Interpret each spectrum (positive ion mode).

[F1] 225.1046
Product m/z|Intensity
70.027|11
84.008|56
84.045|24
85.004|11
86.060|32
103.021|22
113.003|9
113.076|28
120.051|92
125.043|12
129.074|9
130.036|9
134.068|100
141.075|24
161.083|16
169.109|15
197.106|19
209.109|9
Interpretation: Low-mass fragments fit 86.060 C4H8NO+. RT = 81 s

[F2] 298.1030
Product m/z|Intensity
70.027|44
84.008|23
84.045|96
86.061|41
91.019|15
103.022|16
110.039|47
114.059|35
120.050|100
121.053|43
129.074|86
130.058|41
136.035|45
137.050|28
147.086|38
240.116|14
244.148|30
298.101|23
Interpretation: Low-mass fragments fit 84.045 C4H6NO+, 84.008 C3H2NO2+. Often a marker: 84.045 (glutamate or glutamine fragment); isomers are possible. RT = 83 s

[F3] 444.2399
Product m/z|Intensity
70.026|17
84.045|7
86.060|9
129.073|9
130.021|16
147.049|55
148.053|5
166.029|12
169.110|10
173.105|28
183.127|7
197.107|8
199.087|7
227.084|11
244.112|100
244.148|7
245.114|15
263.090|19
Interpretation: Low-mass fragments fit 86.060 C4H8NO+, 84.045 C4H6NO+. RT = 86 s

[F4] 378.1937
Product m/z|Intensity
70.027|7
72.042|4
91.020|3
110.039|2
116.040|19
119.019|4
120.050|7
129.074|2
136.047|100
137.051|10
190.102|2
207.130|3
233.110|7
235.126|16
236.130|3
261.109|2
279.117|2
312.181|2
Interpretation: Reads as magnesium adduct ion (MgC11H31N4O7Na+). RT = 86 s

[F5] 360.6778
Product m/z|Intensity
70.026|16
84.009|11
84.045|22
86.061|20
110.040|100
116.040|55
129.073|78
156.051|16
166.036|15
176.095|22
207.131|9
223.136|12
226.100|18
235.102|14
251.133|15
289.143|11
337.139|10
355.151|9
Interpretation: Low-mass fragments fit 86.061 C4H8NO+, 84.045 C4H6NO+. Often a marker: 84.045 (glutamate or glutamine fragment); isomers are possible. RT = 85 s

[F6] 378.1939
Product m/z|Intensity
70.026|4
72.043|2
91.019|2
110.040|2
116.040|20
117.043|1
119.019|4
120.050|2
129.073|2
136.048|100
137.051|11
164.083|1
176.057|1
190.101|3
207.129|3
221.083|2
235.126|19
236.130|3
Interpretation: Reads as magnesium adduct ion (MgC11H31N4O7Na+). RT = 92 s

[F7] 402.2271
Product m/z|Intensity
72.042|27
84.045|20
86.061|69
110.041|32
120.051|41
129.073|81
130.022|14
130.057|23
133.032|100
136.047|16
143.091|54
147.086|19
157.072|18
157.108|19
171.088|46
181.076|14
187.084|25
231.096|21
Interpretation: Low-mass fragments fit 157.108 C6H13N4O+, 84.045 C4H6NO+. Often a marker: 84.045 (glutamate or glutamine fragment); isomers are possible. RT = 81 s

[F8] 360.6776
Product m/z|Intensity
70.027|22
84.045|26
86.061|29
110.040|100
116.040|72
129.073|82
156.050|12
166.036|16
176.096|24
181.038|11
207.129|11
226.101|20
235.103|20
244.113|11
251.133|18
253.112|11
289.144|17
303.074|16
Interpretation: Low-mass fragments fit 84.045 C4H6NO+. Often a marker: 84.045 (glutamate or glutamine fragment); isomers are possible. RT = 84 s

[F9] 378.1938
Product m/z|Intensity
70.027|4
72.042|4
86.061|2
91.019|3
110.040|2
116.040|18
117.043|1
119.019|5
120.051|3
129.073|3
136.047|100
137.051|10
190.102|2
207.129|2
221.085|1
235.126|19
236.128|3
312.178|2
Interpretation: Reads as magnesium adduct ion (MgC11H31N4O7Na+). RT = 91 s

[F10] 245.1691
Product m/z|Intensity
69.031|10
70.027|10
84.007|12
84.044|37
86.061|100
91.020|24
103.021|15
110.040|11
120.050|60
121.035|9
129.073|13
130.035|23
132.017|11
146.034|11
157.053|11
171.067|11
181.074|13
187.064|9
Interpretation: Low-mass fragments fit 84.044 C4H6NO+. Often a marker: 84.044 (glutamate or glutamine fragment); isomers are possible. RT = 102 s

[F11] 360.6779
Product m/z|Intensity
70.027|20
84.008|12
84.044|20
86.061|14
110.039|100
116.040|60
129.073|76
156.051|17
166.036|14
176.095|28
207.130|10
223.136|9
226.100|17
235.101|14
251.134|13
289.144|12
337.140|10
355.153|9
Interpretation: Low-mass fragments fit 84.044 C4H6NO+, 84.008 C3H2NO2+. Often a marker: 84.044 (glutamate or glutamine fragment); isomers are possible. RT = 101 s

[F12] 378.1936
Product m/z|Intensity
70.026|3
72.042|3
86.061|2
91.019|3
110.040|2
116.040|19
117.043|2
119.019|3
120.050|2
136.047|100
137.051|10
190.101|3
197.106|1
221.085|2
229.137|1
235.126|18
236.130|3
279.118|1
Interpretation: Reads as magnesium adduct ion (MgC11H31N4O7Na+). RT = 94 s

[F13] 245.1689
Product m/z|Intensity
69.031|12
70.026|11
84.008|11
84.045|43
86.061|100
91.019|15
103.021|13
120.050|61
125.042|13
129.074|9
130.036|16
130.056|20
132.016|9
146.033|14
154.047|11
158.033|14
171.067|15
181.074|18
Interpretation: Low-mass fragments fit 84.045 C4H6NO+. Often a marker: 84.045 (glutamate or glutamine fragment); isomers are possible. RT = 99 s

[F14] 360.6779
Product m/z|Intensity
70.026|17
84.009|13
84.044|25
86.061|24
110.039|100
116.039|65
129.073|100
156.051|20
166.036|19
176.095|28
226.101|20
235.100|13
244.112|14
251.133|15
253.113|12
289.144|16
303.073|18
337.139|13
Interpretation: Low-mass fragments fit 84.044 C4H6NO+, 84.009 C3H2NO2+. Often a marker: 84.044 (glutamate or glutamine fragment); isomers are possible. RT = 81 s

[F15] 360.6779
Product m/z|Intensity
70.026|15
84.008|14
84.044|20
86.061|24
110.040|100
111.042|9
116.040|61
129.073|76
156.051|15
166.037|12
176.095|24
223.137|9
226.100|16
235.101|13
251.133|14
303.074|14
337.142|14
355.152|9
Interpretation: Low-mass fragments fit 84.044 C4H6NO+, 84.008 C3H2NO2+. Often a marker: 84.044 (glutamate or glutamine fragment); isomers are possible. RT = 82 s

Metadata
Source: Staphylococcus sp.
Instrument: impact HD
Setting: human skin isolate
Extract: SPE HLB, 100% MeOH elution
Material: culture extract of skin isolate
Medium: TSB
Dataset: Human Skin Microbiome Isolates
Accession: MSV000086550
